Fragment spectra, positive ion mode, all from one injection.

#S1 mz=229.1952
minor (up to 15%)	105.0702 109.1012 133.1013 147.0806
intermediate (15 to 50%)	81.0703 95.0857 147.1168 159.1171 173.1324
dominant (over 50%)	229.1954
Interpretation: Neutral losses: C4H8 to 173.1324. Low-mass fragments fit 173.1324 C13H17+, 159.1171 C12H15+, 147.1168 C11H15+, 133.1013 C10H13+, 109.1012 C8H13+, 105.0702 C8H9+, 95.0857 C7H11+, 81.0703 C6H9+. Eluted at 252 s.

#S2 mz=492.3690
minor (up to 15%)	69.0702 [C5H9+] 81.0703 [C6H9+] 93.0703 [C7H9+] 95.0858 [C7H11+] 107.0858 [C8H11+] 135.1170 [C10H15+] 263.1651 [C16H23O3+] 430.3043 447.3132
dominant (over 50%)	429.3019 [C27H41O4+ (loss of C2H9NO)]
Interpretation: Tentative composition C29H50NO5+. This scan alone may not settle the call. Eluted at 254 s.

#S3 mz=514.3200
minor (up to 15%)	133.1019 [C10H13+] 159.1176 [C12H15+] 180.1025 [C10H14NO2+] 295.2433 319.2435 [C24H31+ (loss of C3H17NO6S)] 460.2890 [C27H42NO3S+ (loss of 3 H2O)] 496.3121
intermediate (15 to 50%)	206.0848 [C8H16NO3S+] 337.2528 [C24H33O+ (loss of C3H15NO5S)]
dominant (over 50%)	124.0428 [C3H10NO2S+]
Interpretation: Tentatively CC(CCC(=O)NCCS(C)(=O)=O)C1CCC2C3C(O)CC4CC(O)CCC4(C)C3CC(O)C12C or a related isomer (C27H47NO6S, [M+H]+). Class: Steroids and steroid derivatives. Eluted at 248 s.
Structure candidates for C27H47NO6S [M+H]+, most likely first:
  CC(CCC(=O)NCCS(C)(=O)=O)C1CCC2C3C(O)CC4CC(O)CCC4(C)C3CC(O)C12C: 0.25
  CC(CCC(=O)NCCS(C)(=O)=O)C1CCC2C3C(O)C(O)C4CC(O)CCC4(C)C3CCC12C (in silico): 0.06
  other: 0.69

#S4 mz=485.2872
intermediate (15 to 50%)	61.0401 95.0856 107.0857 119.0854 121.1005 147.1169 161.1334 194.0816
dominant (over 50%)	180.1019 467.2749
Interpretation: Formula candidates: C24H41N2O8+ (score 0.12, explains 74%). Low-mass fragments fit 147.1169 C11H15+, 119.0854 C9H11+, 107.0857 C8H11+, 95.0856 C7H11+. Eluted at 256 s.

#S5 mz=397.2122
minor (up to 15%)	55.0548 81.0702 83.0857 [C6H11+] 95.0858 109.1013 126.0914 [C7H12NO+] 273.1317 379.3031 397.2149 [C23H29N2O4+ (precursor)]
dominant (over 50%)	272.1282 [C16H18NO3+ (loss of C7H11NO)]
Interpretation: Tentative composition C23H29N2O4+. This scan alone may not settle the call. Eluted at 265 s.

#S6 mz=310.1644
minor (up to 15%)	79.0546 [C6H7+] 81.0700 [C6H9+] 93.0698 [C7H9+] 107.0855 [C8H11+] 109.1013 [C8H13+] 119.0858 [C9H11+ (loss of C7H13NO5)] 291.1963
intermediate (15 to 50%)	95.0857 [C7H11+] 193.1221 [C12H17O2+ (loss of C4H7NO3)]
dominant (over 50%)	275.1277 [C16H19O4+ (loss of H2O + NH3)]
Interpretation: Tentative composition C16H24NO5+. The call may need more than this one scan. Eluted at 267 s.

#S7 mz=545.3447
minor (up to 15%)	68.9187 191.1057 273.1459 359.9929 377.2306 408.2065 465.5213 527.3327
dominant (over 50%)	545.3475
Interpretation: Tentative composition C30H50NaO7+. Eluted at 265 s.

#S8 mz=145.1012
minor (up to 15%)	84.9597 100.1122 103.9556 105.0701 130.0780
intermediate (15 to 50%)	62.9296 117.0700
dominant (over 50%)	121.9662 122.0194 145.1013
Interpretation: Tentative composition C11H13+. May be an in-source fragment. Much of the strong signal is not assigned to this ion. Eluted at 253 s.

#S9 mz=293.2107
minor (up to 15%)	95.0492 [C6H7O+ (loss of C12H22O2)]
intermediate (15 to 50%)	81.0702 [C6H9+] 93.0700 [C7H9+] 95.0859 [C7H11+ (loss of C11H18O3)] 108.0812 151.1119 [C10H15O+ (loss of C8H14O2)] 275.1287 275.2008 [C18H27O2+ (loss of H2O)]
dominant (over 50%)	168.1021 293.2129 [C18H29O3+ (precursor)]
Interpretation: Composition C18H29O3+; not identified further. Class: Fatty Acyls. Eluted at 268 s.

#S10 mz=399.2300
minor (up to 15%)	81.0702 [C6H9+] 109.1013 [C8H13+] 159.1176 [C12H15+] 274.1440 [C16H20NO3+ (loss of C7H11NO)] 275.1754 [C16H23N2O2+ (loss of C7H8O2)]
intermediate (15 to 50%)	107.0493 [C7H7O+] 108.0808 [C7H10N+] 150.0917 [C9H12NO+] 293.1860 [C16H25N2O3+ (loss of C7H6O)]
dominant (over 50%)	168.1021 [C9H14NO2+]
Interpretation: Ion C23H31N2O4+, likely [M+H]+ of C23H30N2O4; structure open. Eluted at 259 s.

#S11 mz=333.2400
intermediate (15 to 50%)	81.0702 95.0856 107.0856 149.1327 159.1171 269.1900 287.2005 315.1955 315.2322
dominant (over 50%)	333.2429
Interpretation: Low-mass fragments fit 149.1327 C11H17+, 107.0856 C8H11+, 95.0856 C7H11+, 81.0702 C6H9+. Eluted at 256 s.

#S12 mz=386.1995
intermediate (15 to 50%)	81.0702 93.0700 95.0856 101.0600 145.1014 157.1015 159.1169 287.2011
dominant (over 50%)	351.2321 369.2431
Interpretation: Low-mass fragments fit 159.1169 C12H15+, 157.1015 C12H13+, 145.1014 C11H13+, 101.0600 C5H9O2+, 95.0856 C7H11+, 93.0700 C7H9+, 81.0702 C6H9+. Eluted at 266 s.

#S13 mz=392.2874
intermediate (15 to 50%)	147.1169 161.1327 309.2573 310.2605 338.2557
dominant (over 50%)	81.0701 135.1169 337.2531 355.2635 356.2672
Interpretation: Likely 12-Ketolithocholic acid, CC(CCC(=O)O)C1CCC2C3CCC4CC(O)CCC4(C)C3CC(=O)C12C or a close isomer (C24H38O4, [M+H]+). Class: Steroids and steroid derivatives. The selected precursor is its M+1 isotope peak. Eluted at 262 s.

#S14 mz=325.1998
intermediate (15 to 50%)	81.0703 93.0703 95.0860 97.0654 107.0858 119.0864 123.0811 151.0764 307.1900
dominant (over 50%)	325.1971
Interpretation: Neutral losses: H2O to 307.1900. Low-mass fragments fit 123.0811 C8H11O+, 107.0858 C8H11+, 97.0654 C6H9O+, 95.0860 C7H11+, 93.0703 C7H9+, 81.0703 C6H9+. Eluted at 268 s.

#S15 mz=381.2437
minor (up to 15%)	81.0703 [C6H9+] 109.1015 [C8H13+] 121.1013 [C9H13+] 131.0862 [C10H11+] 299.2009 [C20H27O2+ (loss of C5H6O)]
intermediate (15 to 50%)	95.0858 [C7H11+] 107.0858 [C8H11+] 135.0808 [C9H11O+] 363.2336 [C25H31O2+ (loss of H2O)]
dominant (over 50%)	381.2425 [C25H33O3+ (precursor)]
Interpretation: Tentative composition C25H33O3+. Eluted at 251 s.

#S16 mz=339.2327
minor (up to 15%)	95.0856 [C7H11+]
intermediate (15 to 50%)	195.1171 [C15H15+ (loss of C8H16O2)] 214.0896 231.1378 [C15H19O2+ (loss of C8H12)] 239.1434 [C17H19O+ (loss of C6H12O)] 271.1688 [C18H23O2+ (loss of C5H8)] 283.1685 321.2219 [C23H29O+ (loss of H2O)]
dominant (over 50%)	257.1537 [C17H21O2+ (loss of C6H10)] 339.2326 [C23H31O2+ (precursor)]
Interpretation: Tentative composition C23H31O2+. Eluted at 254 s.

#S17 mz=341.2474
intermediate (15 to 50%)	95.0857 [C7H11+] 105.0701 [C8H9+] 107.0857 [C8H11+] 121.1014 [C9H13+] 133.1012 [C10H13+] 145.1012 [C11H13+ (loss of C12H20O2)] 159.1169 [C12H15+ (loss of C11H18O2)] 199.1484 [C15H19+ (loss of C8H14O2)] 323.2357
dominant (over 50%)	341.2485 [C23H33O2+ (precursor)]
Interpretation: Ion C23H33O2+, likely [M+H-2H2O]+ of C23H36O4; structure open. Class: Steroids and steroid derivatives. Eluted at 247 s.
Structure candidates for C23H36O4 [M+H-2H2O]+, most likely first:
  CC(CC(=O)O)C1CCC2C3C=CC4CC(O)CCC4(C)C3CC(O)C12C: 0.08
  CC(CC(=O)O)C1C=CC2C3C(O)CC4CC(O)CCC4(C)C3CCC12C (in silico): 0.03
  other: 0.89

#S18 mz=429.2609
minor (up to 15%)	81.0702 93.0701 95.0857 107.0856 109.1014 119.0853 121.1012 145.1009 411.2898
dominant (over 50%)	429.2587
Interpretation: Low-mass fragments fit 145.1009 C11H13+, 121.1012 C9H13+, 119.0853 C9H11+, 109.1014 C8H13+, 107.0856 C8H11+, 95.0857 C7H11+, 93.0701 C7H9+, 81.0702 C6H9+. Eluted at 248 s.

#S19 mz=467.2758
minor (up to 15%)	95.0857 [C7H11+] 107.0859 [C8H11+] 121.1016 [C9H13+] 133.1018 [C10H13+] 135.1171 [C10H15+] 145.1011 [C11H13+] 159.1176 [C12H15+]
intermediate (15 to 50%)	109.1015 [C8H13+] 139.0504
dominant (over 50%)	467.2764 [C27H40NaO5+ (precursor)]
Interpretation: Tentative composition C27H40NaO5+. Another ion of the same compound would help confirm this. Eluted at 249 s.

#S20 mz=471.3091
minor (up to 15%)	81.0703 [C6H9+] 93.0702 [C7H9+] 95.0857 [C7H11+] 107.0858 [C8H11+] 119.0862 [C9H11+] 161.1331 [C12H17+] 173.1333 [C13H17+]
intermediate (15 to 50%)	109.1010 [C8H13+] 121.1017 [C9H13+]
dominant (over 50%)	471.3100 [C29H43O5+ (precursor)]
Interpretation: Tentative composition C29H43O5+. This scan alone may not settle the call. Eluted at 267 s.

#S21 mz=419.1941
minor (up to 15%)	95.0859 [C7H11+] 107.0856 [C8H11+] 109.1015 [C8H13+] 269.1616 295.1139
intermediate (15 to 50%)	148.0735 [C7H11NNaO+] 313.1517 [C16H22N2NaO3+ (loss of C7H6O)] 401.2306
dominant (over 50%)	294.1101 [C16H17NNaO3+ (loss of C7H11NO)] 419.1954 [C23H28N2NaO4+ (precursor)]
Interpretation: Ion C23H28N2NaO4+, likely [M+Na]+ of C23H28N2O4; structure open. This scan alone may not settle the call. Eluted at 267 s.

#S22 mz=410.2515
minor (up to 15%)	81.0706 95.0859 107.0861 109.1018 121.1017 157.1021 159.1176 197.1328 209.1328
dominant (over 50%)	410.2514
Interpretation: Low-mass fragments fit 159.1176 C12H15+, 121.1017 C9H13+, 109.1018 C8H13+, 107.0861 C8H11+, 95.0859 C7H11+, 81.0706 C6H9+. Eluted at 249 s.

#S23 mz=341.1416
minor (up to 15%)	99.0441 [C5H7O2+] 148.0883 199.1116 [C14H15O+ (loss of C3H10O4S)] 215.1439 [C15H19O+ (loss of C2H6O4S)] 244.1415 262.1521 341.1396 [C17H25O5S+ (precursor)]
intermediate (15 to 50%)	227.0739 [C11H15O3S+ (loss of C6H10O2)]
dominant (over 50%)	243.1382 [C16H19O2+ (loss of CH6O3S)] 261.1487 [C16H21O3+ (loss of CH4O2S)]
Interpretation: Tentative composition C17H25O5S+. Another ion of the same compound would help confirm this. Eluted at 264 s.

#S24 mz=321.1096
intermediate (15 to 50%)	69.0702 [C5H9+] 81.0703 [C6H9+] 95.0858 [C7H11+] 121.1015 [C9H13+] 133.1015 [C10H13+ (loss of C8H5NaO4)] 136.1120 257.1904
dominant (over 50%)	109.1011 [C8H13+] 196.1334 321.1103 [C18H18NaO4+ (precursor)]
Interpretation: Composition C18H18NaO4+; not identified further. Another ion of the same compound would help confirm this. Eluted at 257 s.

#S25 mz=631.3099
minor (up to 15%)	205.0713 [C8H13O6+] 206.0785 [C9H13NNaO3+] 327.1329 [C16H20N2NaO4+] 328.1351 330.1509
intermediate (15 to 50%)	132.0419 [C6H7NNaO+] 204.0632 [C9H11NNaO3+] 325.1529 [C17H22N2NaO3+]
dominant (over 50%)	202.0840 [C10H13NNaO2+] 329.1473 [C16H22N2NaO4+]
Interpretation: Tentative composition C33H44N4NaO7+. Eluted at 250 s.
Structure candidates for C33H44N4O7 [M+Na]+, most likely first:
  CCC1=C(C)C(Cc2[nH]c(Cc3[nH]c(CC4NC(=O)C(C)=C4CCO)c(C)c3CCC(=O)O)c(CCC(=O)O)c2C)NC1=O: 0.25
  other: 0.75

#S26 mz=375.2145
intermediate (15 to 50%)	81.0705 [C6H9+] 93.0703 [C7H9+] 159.1170 [C12H15+] 160.1208 161.1325 [C12H17+] 197.1337 [C15H17+ (loss of C5H15NaO5)] 339.2343 357.2064
dominant (over 50%)	356.2675 375.2162 [C20H32NaO5+ (precursor)]
Interpretation: Ion C20H32NaO5+, likely [M+Na]+ of C20H32O5; structure open. Eluted at 268 s.
Structure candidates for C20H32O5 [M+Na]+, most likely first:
  CC12CCC3C(CC(O)C4(O)CC(O)CCC34C)C1CCC2C(=O)O: 0.06
  CC12CCC(O)CC1CCC1C2CC(O)C2(C)C(C(=O)O)CCC12O: 0.04
  other: 0.90

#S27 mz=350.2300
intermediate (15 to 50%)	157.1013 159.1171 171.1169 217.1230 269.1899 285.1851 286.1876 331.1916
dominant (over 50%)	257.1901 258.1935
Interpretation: Unassigned. Eluted at 263 s.

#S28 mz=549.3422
minor (up to 15%)	227.1520 285.1578 301.1869 424.2601 [C25H34N3O3+ (loss of C7H11NO)] 425.2679
intermediate (15 to 50%)	299.1753 [C18H23N2O2+] 549.3420 [C32H45N4O4+ (precursor)]
dominant (over 50%)	300.1831 [C18H24N2O2+•]
Interpretation: Tentative composition C32H45N4O4+. This scan alone may not settle the call. Eluted at 258 s.

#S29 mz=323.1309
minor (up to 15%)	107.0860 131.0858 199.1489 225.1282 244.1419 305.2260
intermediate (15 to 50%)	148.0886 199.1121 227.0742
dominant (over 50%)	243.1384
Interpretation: Formula candidates: C17H23O4S+ (score 0.76, explains 84%). If C17H23O4S+: assigned ions: 243.1384 C16H19O2+, 227.0742 C11H15O3S+, 225.1282 C16H17O+, 199.1489 C15H19+, 199.1121 C14H15O+, 107.0860 C8H11+. Eluted at 266 s.

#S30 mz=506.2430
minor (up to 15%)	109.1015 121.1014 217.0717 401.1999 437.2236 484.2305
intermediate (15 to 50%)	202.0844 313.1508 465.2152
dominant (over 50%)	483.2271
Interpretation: Low-mass fragments fit 121.1014 C9H13+, 109.1015 C8H13+. Eluted at 250 s.

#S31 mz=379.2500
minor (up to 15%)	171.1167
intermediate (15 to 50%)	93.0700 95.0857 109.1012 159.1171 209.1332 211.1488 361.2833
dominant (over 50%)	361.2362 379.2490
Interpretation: Low-mass fragments fit 171.1167 C13H15+, 159.1171 C12H15+, 109.1012 C8H13+, 95.0857 C7H11+, 93.0700 C7H9+. Eluted at 260 s.

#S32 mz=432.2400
dominant (over 50%)	69.0705 [C5H9+] 81.0699 [C6H9+] 93.0701 [C7H9+] 95.0856 [C7H11+] 107.0858 [C8H11+] 109.1013 [C8H13+] 121.1009 [C9H13+] 147.1169 [C11H15+] 395.2967 413.3086
Interpretation: Tentative composition C21H38NO6S+. Eluted at 247 s.

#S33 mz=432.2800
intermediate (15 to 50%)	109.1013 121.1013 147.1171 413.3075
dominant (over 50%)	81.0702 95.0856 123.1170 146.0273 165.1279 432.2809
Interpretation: Composition C24H40NaO5+; not identified further. The selected precursor is its M+1 isotope peak. Eluted at 263 s.

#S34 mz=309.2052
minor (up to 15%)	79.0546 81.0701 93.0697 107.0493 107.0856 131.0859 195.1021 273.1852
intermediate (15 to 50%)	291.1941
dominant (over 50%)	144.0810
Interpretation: Composition C18H29O4+; not identified further. Eluted at 250 s.

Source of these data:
Organism: Rattus norvegicus
Instrument: Q Exactive
Preparation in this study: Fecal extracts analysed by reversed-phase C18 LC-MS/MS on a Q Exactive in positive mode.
Setting: normal light-dark cycle
Treatment: prebiotic diet
Material: feces
Project: ONR Primary - Rat - fecal
